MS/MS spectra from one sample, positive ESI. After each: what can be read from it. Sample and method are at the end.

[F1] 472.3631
107.0918	7.3,
125.0592	25.3 <C7H9O2+>,
135.0461	7.7,
146.9073	6.9,
153.0549	100.0 <C8H9O3+>,
154.0602	8.3,
167.0688	8.0,
171.0654	17.0 <C8H11O4+>,
226.2533	13.1 <C15H32N+>,
244.2644	36.3 <C15H34NO+>,
245.2648	16.2,
396.3497	19.9,
452.4056	7.6,
470.5089	7.3
Identity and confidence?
Tentative composition C26H50NO6+. Estimated probability 0.69. Retention time: 9.7 min.

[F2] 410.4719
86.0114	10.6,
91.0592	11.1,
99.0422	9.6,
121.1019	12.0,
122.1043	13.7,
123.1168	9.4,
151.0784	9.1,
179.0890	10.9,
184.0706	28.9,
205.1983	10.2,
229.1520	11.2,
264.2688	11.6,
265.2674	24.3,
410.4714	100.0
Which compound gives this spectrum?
Small ions: 123.1168 C9H15+, 121.1019 C9H13+. No confident formula. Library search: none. Retention time: 10.4 min.

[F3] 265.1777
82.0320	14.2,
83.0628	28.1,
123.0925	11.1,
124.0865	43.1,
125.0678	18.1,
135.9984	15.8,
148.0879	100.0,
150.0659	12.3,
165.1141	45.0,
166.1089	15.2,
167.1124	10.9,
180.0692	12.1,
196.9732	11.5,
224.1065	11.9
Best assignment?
Small ions: 124.0865 C6H10N3+. No confident formula. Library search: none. Retention time: 13.3 min.

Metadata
Source given for the study: Pseudomonas aeruginosa group
Mass spectrometer: maXis
Material: sputum (uncultured)
Dataset: WinCF pH Experiments
